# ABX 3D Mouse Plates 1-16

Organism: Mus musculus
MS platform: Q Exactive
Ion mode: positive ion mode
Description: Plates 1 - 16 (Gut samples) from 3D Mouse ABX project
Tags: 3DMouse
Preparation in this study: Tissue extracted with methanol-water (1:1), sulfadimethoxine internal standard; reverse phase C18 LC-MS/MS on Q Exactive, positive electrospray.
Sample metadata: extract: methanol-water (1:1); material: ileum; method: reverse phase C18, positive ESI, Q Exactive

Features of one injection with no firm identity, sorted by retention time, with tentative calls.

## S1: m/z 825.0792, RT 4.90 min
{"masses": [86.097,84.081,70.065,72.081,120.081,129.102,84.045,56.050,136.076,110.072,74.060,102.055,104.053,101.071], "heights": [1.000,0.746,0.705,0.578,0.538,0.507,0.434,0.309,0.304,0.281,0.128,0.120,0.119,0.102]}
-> Fragments with one fitting formula: 136.076 C8H10NO+, 129.102 C6H13N2O+, 120.081 C8H10N+, 110.072 C5H8N3+, 102.055 C4H8NO2+, 101.071 C4H9N2O+, 86.097 C5H12N+, 84.081 C5H10N+, 84.045 C4H6NO+, 74.060 C3H8NO+, 72.081 C4H10N+, 70.065 C4H8N+, 56.050 C3H6N+.

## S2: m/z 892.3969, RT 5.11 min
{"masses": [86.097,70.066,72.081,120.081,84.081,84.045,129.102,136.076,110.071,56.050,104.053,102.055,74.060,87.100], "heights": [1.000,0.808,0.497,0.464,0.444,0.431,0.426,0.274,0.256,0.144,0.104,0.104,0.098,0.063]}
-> Fragments with one fitting formula: 136.076 C8H10NO+, 129.102 C6H13N2O+, 120.081 C8H10N+, 110.071 C5H8N3+, 102.055 C4H8NO2+, 86.097 C5H12N+, 84.081 C5H10N+, 84.045 C4H6NO+, 74.060 C3H8NO+, 72.081 C4H10N+, 70.066 C4H8N+, 56.050 C3H6N+.

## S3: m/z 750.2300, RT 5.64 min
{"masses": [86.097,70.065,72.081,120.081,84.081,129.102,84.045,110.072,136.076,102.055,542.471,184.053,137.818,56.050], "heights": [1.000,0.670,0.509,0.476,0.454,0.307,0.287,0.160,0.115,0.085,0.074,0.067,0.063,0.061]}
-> Fragments with one fitting formula: 136.076 C8H10NO+, 129.102 C6H13N2O+, 120.081 C8H10N+, 110.072 C5H8N3+, 102.055 C4H8NO2+, 86.097 C5H12N+, 84.081 C5H10N+, 84.045 C4H6NO+, 72.081 C4H10N+, 70.065 C4H8N+, 56.050 C3H6N+. Formula candidates: C40H36N3O12+ (score 0.17, explains 89%).
